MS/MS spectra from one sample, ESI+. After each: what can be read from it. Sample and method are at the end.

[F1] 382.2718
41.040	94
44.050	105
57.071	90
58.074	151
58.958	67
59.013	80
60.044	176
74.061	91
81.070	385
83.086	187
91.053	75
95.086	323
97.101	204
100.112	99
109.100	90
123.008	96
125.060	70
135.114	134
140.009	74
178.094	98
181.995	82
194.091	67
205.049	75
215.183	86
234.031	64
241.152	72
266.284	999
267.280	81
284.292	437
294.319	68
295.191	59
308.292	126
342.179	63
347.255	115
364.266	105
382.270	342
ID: The ion is C18H41NO5P+.

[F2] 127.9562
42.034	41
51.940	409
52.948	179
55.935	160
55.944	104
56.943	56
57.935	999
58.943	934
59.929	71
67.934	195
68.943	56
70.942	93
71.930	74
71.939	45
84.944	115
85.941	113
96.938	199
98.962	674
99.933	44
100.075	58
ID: Reads as inorganic or metal-containing ion. Confidence 0.80.

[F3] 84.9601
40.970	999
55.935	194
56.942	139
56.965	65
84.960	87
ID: Reads as inorganic or metal-containing ion. Confidence 0.80.

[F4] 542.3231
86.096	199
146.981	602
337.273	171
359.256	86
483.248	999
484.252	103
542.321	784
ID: Likely formula C26H50NO7P ([M+Na]+, ion C26H50NNaO7P+). Class: Glycerophospholipids. Confidence 0.97.

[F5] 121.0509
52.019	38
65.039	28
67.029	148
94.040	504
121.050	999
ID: Losses from the precursor: HCN to 94.040. Likely Purine, c1ncc2nc[nH]c2n1 (C5H4N4, [M+H]+). Confidence 0.84.
Structure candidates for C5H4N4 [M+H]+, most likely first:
- Purine, c1ncc2nc[nH]c2n1 (0.84)
- something else (0.16)

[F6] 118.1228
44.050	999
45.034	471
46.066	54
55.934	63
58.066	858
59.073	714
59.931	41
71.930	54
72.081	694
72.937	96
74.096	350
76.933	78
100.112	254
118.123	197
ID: Losses from the precursor: H2O to 100.112, C2H6O to 72.081. Likely N,N-Diethylethanolamine, CCN(CC)CCO (C6H15NO, [M+H]+). Class: Organonitrogen compounds. Confidence 0.79.
Structure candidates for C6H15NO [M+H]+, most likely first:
- N,N-Diethylethanolamine, CCN(CC)CCO (0.79)
- something else (0.21)

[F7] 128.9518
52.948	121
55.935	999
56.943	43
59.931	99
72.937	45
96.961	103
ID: Reads as inorganic or metal-containing ion. Confidence 0.80.

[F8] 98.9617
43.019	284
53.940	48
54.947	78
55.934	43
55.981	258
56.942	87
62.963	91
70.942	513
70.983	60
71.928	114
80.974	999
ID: Reads as inorganic or metal-containing ion. Confidence 0.80.

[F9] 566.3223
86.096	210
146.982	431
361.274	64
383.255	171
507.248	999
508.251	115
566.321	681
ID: Losses from the precursor: C3H9N to 507.248. Likely formula C28H50NO7P ([M+Na]+, ion C28H50NNaO7P+). Class: Glycerophospholipids. Confidence 0.92.

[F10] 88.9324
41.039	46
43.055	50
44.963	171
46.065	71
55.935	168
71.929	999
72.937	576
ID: Reads as inorganic or metal-containing ion. Confidence 0.80.

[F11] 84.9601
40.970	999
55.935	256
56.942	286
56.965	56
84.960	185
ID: Reads as inorganic or metal-containing ion. Confidence 0.80.

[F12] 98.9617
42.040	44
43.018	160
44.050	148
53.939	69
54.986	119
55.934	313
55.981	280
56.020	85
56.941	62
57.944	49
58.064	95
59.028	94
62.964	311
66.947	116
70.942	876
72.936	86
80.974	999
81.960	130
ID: Reads as inorganic or metal-containing ion. Confidence 0.80.

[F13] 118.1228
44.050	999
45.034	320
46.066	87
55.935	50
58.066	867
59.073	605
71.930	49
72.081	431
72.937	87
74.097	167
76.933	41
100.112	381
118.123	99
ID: Losses from the precursor: H2O to 100.112, C2H6O to 72.081. Likely N,N-Diethylethanolamine, CCN(CC)CCO (C6H15NO, [M+H]+). Class: Organonitrogen compounds. Confidence 0.80.
Structure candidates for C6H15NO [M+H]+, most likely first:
- N,N-Diethylethanolamine, CCN(CC)CCO (0.80)
- something else (0.20)

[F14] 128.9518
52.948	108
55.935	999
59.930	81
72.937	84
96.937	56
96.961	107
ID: Reads as inorganic or metal-containing ion. Confidence 0.80.

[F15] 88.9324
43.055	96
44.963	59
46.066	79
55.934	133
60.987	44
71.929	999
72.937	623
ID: Reads as inorganic or metal-containing ion. Confidence 0.80.

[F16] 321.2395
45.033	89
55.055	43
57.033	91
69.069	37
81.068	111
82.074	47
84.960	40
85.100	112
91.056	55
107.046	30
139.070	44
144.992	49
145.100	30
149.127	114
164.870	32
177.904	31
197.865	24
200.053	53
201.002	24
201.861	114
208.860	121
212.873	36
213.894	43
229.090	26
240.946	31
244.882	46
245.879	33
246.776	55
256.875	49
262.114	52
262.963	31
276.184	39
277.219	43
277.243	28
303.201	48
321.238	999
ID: Best ion formula, uncertain: C18H34NaO3+. This spectrum alone may not be enough to confirm it.

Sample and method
Organism: Homo sapiens
Acquired on: 6545 Q-TOF LC/MS
Dose: 05 uL injection
Study: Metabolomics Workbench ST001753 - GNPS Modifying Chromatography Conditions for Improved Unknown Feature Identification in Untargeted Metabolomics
Keywords: GNPS
